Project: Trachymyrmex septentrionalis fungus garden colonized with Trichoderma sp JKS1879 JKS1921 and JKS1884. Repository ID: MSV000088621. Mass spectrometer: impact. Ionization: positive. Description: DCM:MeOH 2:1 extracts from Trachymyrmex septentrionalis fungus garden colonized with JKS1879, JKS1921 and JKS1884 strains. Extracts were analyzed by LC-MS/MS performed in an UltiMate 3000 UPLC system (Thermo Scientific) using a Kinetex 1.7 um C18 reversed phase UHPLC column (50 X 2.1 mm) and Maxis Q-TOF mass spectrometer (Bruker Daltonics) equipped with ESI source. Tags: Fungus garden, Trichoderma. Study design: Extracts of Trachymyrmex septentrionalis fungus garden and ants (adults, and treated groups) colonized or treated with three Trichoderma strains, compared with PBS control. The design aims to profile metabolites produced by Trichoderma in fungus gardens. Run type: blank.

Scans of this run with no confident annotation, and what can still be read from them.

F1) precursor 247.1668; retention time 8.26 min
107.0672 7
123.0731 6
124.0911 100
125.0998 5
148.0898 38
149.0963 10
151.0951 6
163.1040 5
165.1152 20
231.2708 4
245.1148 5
Best ion formula, uncertain: C12H19N6+. This scan alone may not settle the call. Much of the strong signal is not assigned to this ion.

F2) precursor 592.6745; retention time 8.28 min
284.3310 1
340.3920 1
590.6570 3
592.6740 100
Composition C41H86N+; not identified further. This scan alone may not settle the call.

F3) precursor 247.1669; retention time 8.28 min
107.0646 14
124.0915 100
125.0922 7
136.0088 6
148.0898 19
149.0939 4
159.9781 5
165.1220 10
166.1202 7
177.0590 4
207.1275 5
Best ion formula, uncertain: C12H19N6+. This scan alone may not settle the call. Much of the strong signal is not assigned to this ion.

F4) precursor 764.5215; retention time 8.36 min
120.9696 15 C2H2O4P+
164.0108 51
184.0761 100 C12H10NO+
185.0825 19 C9H13O4+
265.2528 5
601.5167 11
602.5173 5
603.5409 7 C39H71O4+ loss of C2H5NNaO4P
623.5015 17 C39H68NaO4+ loss of C2H8NO4P
624.5068 5
625.5165 8
626.5182 5
721.4827 7 C39H71NaO8P+ loss of C2H5N
723.4958 11
Best ion formula, uncertain: C41H76NNaO8P+. Class: Glycerophospholipids. (p = 0.58)

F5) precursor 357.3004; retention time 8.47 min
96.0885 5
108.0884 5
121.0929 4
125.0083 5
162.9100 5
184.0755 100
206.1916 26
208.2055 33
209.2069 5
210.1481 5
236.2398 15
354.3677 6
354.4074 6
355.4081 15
Candidate ion formulas, none certain: C22H37N4+, score 0.22.

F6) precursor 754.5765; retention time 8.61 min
146.9858 12 C4H4O4P+
184.0752 100 C5H15NO4P+
185.0766 6
330.2899 3
337.2741 4
570.5226 27
571.5297 8
611.5364 5
612.5574 4
613.5574 20 C41H73O3+ loss of C2H8NO4P
614.5560 4 C40H72NO3+ loss of C3H9O4P
617.5934 6 C41H77O3+ loss of C2H4NO4P
693.4974 4
694.5223 8 C40H73NO6P+ loss of C3H8O
Best ion formula, uncertain: C43H81NO7P+. Class: Glycerophospholipids. (p = 0.70)

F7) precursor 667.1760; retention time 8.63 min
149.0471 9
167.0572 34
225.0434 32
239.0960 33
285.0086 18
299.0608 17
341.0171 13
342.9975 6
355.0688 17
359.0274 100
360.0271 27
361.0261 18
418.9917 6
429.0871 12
Likely siloxane background ion. (p = 0.95)

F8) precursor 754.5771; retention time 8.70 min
111.1216 7
146.9852 12 C4H4O4P+
184.0743 100 C5H15NO4P+
330.2798 9 C22H36NO+
331.2763 8
339.2883 8
570.5159 27
611.5336 9
612.5396 7 C40H70NO3+ loss of C3H11O4P
613.5545 40
614.5521 15 C40H72NO3+ loss of C3H9O4P
617.5861 8
694.5188 12 C40H73NO6P+ loss of C3H8O
695.5469 6
Best ion formula, uncertain: C43H81NO7P+. Class: Glycerophospholipids. (p = 0.70)

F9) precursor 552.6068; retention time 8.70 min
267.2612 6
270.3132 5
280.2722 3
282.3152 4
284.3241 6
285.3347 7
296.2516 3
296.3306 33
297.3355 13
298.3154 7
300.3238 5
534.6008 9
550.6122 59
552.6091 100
Best ion formula, uncertain: C37H78NO+.

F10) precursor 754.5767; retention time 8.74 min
146.9834 6
173.0266 7
184.0746 100 C5H15NO4P+
187.1501 6 C14H19+
269.2241 6
330.2823 7 C22H36NO+
570.5269 25 C38H68NO2+ loss of C5H13O5P
571.5159 7
612.5513 7 C37H75NO3P+ loss of C6H6O4
613.5606 45 C41H73O3+ loss of C2H8NO4P
614.5620 18
617.5908 7 C41H77O3+ loss of C2H4NO4P
694.5084 14
695.5242 13 C40H74NO6P+•
Best ion formula, uncertain: C43H81NO7P+. Class: Glycerophospholipids. (p = 0.70)

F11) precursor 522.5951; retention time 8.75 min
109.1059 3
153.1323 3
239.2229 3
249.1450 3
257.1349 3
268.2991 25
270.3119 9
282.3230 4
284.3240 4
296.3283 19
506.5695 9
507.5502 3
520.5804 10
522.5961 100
Best ion formula, uncertain: C36H76N+.

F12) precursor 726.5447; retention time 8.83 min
105.0728 7
109.1027 7 C8H13+
135.1194 9
184.0760 100 C12H10NO+
263.2431 8
265.2560 7 C18H33O+
306.2889 10
337.2716 60
338.2706 16 C20H36NO3+
339.2899 74 C21H39O3+
340.2914 10
585.5205 6
587.5419 15 C39H71O3+ loss of C2H6NO4P
589.5482 13
Best ion formula, uncertain: C41H77NO7P+. Class: Glycerophospholipids. (p = 0.58)

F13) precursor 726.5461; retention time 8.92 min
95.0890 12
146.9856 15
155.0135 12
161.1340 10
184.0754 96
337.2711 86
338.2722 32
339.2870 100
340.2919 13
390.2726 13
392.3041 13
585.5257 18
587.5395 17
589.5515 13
Composition C41H77NO7P+; not identified further.

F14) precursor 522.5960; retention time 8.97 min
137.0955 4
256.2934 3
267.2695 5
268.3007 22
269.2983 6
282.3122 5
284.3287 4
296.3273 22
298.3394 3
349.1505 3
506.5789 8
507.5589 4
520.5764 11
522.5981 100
Best ion formula, uncertain: C36H76N+.

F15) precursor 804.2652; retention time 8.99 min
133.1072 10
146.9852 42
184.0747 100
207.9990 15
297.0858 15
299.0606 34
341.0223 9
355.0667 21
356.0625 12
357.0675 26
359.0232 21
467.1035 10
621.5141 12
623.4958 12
Likely siloxane background ion. This scan alone may not settle the call. (p = 0.93)
